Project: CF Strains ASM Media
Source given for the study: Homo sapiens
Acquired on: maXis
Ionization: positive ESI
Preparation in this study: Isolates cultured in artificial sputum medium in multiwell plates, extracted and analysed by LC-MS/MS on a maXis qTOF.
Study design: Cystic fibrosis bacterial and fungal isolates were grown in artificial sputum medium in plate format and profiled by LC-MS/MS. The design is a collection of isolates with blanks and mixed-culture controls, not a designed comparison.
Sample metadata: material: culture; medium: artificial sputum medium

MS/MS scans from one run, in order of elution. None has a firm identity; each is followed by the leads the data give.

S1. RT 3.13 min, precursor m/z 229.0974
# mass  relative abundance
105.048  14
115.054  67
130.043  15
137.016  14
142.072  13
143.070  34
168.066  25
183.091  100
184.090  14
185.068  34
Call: Ion formula C13H13N2O2+; adduct and structure open. Much of the strong signal is not assigned to this ion.

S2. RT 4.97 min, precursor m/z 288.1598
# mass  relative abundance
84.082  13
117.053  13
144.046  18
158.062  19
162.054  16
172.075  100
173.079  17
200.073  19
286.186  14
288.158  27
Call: Ion C17H22NO3+, likely [M+H]+ of C17H21NO3; structure open.

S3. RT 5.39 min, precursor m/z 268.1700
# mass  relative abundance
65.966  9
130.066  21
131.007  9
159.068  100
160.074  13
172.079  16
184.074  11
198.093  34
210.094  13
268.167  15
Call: Ion C18H22NO+, likely [M+H]+ of C18H21NO; structure open. This scan alone may not settle the call.
Possible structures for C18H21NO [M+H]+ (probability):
  0.07 2-nona-3,6-dienyl-1H-quinolin-4-one, CCC=CCC=CCCc1cc(=O)c2ccccc2[nH]1
  0.04 CCCCC=C1CC1c1[nH]c2ccccc2c(=O)c1C
  0.89 none of these
Peak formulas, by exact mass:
  m/z 130.066 C9H8N+
  m/z 198.093 C13H12NO+ loss of C5H10
  m/z 268.167 C18H22NO+ (precursor)

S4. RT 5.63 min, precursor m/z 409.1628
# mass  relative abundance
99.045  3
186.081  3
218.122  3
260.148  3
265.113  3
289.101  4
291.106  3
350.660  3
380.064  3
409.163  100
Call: Ion formula probably C22H26NaO6+. This scan alone may not settle the call.

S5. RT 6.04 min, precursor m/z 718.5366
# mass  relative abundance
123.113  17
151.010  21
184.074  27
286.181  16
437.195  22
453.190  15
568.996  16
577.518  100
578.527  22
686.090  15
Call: Ion formula probably C39H77NO8P+. Much of the strong signal is not assigned to this ion.

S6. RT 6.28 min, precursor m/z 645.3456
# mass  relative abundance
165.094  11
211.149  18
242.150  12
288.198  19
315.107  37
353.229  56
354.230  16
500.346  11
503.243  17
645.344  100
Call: Ion formula C30H54NaO13+; adduct and structure open. This scan alone may not settle the call.

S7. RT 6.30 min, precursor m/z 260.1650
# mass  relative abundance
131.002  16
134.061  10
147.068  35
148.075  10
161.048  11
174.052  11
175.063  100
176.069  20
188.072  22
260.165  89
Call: [M+H]+ of C16H21NO2; a weak lead is 2-heptyl-3-hydroxy-4(1H)-Quinolone, CCCCCCCc1nc2ccccc2c(O)c1O or something close to it.
Possible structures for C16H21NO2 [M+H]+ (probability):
  0.43 2-heptyl-3-hydroxy-4(1H)-Quinolone, CCCCCCCc1nc2ccccc2c(O)c1O
  0.57 none of these
Peak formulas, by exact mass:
  m/z 134.061 C8H8NO+
  m/z 148.075 C9H10NO+
  m/z 188.072 C11H10NO2+ loss of C5H12
  m/z 260.165 C16H22NO2+ (precursor)

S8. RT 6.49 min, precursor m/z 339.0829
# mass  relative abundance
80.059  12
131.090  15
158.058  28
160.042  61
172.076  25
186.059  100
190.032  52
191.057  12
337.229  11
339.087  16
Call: Likely Pyochelin Methyl Ester, COC(=O)C1CSC(C2CSC(c3ccccc3O)=N2)N1C or a close isomer (C15H18N2O3S2, [M+H]+).
Possible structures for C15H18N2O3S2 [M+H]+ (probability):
  0.30 Pyochelin Methyl Ester, COC(=O)C1CSC(C2CSC(c3ccccc3O)=N2)N1C
  0.30 Thiazostatin B, CN1C(C2CSC(c3ccccc3O)=N2)SCC1(C)C(=O)O
  0.03 CCN1C(C(=O)O)CSC1C1CSC(c2ccccc2O)=N1
  0.37 none of these
Peak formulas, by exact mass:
  m/z 131.090 C7H15S+
  m/z 160.042 C6H10NO2S+
  m/z 172.076 C11H10NO+
  m/z 186.059 C8H12NO2S+
  m/z 190.032 C10H8NOS+
  m/z 191.057 C8H15OS2+
  m/z 339.087 C15H19N2O3S2+ (precursor)

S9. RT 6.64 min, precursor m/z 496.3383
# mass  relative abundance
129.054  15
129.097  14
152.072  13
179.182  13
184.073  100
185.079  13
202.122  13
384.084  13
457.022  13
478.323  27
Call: Ion formula probably C24H51NO7P+.

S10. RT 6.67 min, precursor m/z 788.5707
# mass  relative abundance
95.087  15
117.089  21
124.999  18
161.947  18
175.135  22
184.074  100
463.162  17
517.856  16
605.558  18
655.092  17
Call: Small ions: 95.087 C7H11+. No confident formula. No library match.

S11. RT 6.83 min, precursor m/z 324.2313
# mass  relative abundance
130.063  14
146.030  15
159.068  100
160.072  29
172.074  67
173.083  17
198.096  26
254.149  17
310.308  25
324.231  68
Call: Ion formula probably C22H30NO+. Much of the strong signal is not assigned to this ion.

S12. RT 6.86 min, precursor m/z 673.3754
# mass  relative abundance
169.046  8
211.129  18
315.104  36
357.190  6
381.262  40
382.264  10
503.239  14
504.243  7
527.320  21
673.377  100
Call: [M+Na]+ of C32H58O13; a weak lead is Rha-Rha-C10-C10, CCCCCCCC(CC(=O)O)OC(=O)CC(CCCCCCC)OC1OC(C)C(O)C(O)C1OC1OC(C)C(O)C(O)C1O or something close to it.
Possible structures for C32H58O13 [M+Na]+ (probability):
  0.64 Rha-Rha-C10-C10, CCCCCCCC(CC(=O)O)OC(=O)CC(CCCCCCC)OC1OC(C)C(O)C(O)C1OC1OC(C)C(O)C(O)C1O
  0.06 CCCCCCCC(CC(=O)O)OC(=O)CC(CCCCCCC)OC1OC(C)C(O)C(OC2OC(C)C(O)C(O)C2O)C1O
  0.05 CCCCCCCC(CC(=O)O)OC(=O)CC(CCCCCCC)OC1(OC2OC(C)C(O)C(O)C2O)COC(C)C(O)C1O
  0.04 CCCCCC(C)C(CC(=O)O)OC(=O)CC(OC1OC(C)C(O)C(O)C1OC1OC(C)C(O)C(O)C1O)C(C)CCCCC
  0.21 none of these
Peak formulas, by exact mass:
  m/z 169.046 C6H10NaO4+
  m/z 211.129 C10H20NaO3+
  m/z 527.320 C26H48NaO9+
  m/z 673.377 C32H58NaO13+ (precursor)

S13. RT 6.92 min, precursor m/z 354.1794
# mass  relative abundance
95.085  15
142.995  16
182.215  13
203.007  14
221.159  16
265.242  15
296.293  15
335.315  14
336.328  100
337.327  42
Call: No confident formula. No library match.

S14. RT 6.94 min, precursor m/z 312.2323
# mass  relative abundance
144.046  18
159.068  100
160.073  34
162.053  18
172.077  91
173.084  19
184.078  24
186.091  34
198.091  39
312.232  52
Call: Ion C21H30NO+, likely [M+H]+ of C21H29NO; structure open. Class: Quinolines and derivatives.
Peak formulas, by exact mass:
  m/z 144.046 C9H6NO+
  m/z 172.077 C11H10NO+
  m/z 186.091 C12H12NO+
  m/z 198.091 C13H12NO+
  m/z 312.232 C21H30NO+ (precursor)

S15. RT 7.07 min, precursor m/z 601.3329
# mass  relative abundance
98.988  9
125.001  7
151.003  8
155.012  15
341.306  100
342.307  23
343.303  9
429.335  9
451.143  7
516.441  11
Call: Likely the lipid LPI 18:0 (C27H53O12P, [M+H]+).
Peak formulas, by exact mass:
  m/z 341.306 C21H41O3+
  m/z 343.303 C24H39O+
